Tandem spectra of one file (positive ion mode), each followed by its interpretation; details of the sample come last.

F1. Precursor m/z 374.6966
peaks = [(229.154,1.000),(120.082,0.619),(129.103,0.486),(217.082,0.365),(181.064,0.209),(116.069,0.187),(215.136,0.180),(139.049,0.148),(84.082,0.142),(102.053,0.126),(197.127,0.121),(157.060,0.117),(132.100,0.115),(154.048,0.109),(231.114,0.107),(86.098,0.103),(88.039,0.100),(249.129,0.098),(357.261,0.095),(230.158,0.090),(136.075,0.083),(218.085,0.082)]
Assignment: By mass alone: 88.039 C3H6NO2+. Retention 3.4 min.

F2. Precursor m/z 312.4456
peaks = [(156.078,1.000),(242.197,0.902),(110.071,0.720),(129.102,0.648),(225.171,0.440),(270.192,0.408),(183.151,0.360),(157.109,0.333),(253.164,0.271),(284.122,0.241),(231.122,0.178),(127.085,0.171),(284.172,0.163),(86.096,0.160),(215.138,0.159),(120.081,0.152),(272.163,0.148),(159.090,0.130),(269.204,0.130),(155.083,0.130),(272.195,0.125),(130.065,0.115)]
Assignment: By mass alone: 110.071 C5H8N3+, 86.096 C5H12N+. Retention 3.4 min.

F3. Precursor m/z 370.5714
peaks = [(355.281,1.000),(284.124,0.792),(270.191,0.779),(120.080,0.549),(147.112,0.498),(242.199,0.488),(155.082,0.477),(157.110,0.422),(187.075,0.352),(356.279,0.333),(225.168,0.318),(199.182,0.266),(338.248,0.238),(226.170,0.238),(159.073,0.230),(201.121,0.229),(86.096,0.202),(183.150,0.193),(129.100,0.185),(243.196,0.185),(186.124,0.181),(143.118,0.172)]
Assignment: By mass alone: 143.118 C7H15N2O+, 86.096 C5H12N+. Retention 3.5 min.

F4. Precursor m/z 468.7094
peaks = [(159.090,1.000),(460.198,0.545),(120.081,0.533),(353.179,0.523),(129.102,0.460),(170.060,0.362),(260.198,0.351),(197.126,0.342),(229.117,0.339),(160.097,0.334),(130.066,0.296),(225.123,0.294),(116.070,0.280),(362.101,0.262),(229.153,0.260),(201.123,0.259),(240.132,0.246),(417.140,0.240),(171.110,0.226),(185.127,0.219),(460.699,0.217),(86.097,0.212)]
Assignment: By mass alone: 160.097 C7H14NO3+, 130.066 C9H8N+, 129.102 C6H13N2O+, 120.081 C8H10N+, 116.070 C5H10NO2+, 86.097 C5H12N+. Retention 3.4 min.

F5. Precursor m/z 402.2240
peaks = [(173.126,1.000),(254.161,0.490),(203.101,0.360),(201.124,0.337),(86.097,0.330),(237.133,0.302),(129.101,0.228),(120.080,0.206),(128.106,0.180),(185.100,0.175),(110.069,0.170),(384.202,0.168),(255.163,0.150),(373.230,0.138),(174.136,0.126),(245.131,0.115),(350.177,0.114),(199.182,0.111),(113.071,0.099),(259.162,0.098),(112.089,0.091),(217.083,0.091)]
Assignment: Tentative composition C18H32N3O7+. This scan alone may not settle the call. Retention 3.4 min.

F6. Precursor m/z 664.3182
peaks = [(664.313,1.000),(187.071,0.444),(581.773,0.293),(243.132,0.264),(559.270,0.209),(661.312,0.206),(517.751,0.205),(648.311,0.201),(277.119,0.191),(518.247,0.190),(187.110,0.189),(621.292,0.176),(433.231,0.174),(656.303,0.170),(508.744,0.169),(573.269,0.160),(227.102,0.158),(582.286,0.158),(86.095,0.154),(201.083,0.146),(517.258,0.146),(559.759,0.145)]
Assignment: Unknown. Retention 3.4 min.

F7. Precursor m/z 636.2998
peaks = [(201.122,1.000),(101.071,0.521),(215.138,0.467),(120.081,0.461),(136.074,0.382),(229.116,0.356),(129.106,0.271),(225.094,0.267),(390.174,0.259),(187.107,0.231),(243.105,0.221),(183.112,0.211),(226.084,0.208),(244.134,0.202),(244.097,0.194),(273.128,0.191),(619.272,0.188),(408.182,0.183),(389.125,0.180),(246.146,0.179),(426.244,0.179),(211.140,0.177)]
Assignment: By mass alone: 120.081 C8H10N+, 101.071 C4H9N2O+. Retention 3.3 min.

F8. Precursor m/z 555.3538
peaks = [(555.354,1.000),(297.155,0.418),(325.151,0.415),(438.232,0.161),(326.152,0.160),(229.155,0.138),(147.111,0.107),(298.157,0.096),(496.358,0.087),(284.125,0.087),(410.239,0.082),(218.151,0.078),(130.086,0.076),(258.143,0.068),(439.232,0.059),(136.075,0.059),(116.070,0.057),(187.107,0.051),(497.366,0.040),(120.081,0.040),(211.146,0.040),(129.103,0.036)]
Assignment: By mass alone: 130.086 C6H12NO2+, 120.081 C8H10N+, 116.070 C5H10NO2+. Retention 3.5 min.

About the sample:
Source: Homo sapiens
Acquired on: maXis
Study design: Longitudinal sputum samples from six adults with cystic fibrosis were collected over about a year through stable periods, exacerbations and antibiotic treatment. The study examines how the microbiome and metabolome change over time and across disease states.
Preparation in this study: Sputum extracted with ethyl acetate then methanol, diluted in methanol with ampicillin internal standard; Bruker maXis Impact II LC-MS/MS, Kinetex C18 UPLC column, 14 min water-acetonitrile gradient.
This injection: clinical group: cystic fibrosis; method: Bruker maXis Impact II, C18 reversed-phase LC-MS/MS; extract: ethyl acetate and methanol; material: sputum
Dataset: Longitudinal CF Sputum Samples
Keywords: Cystic Fibrosis
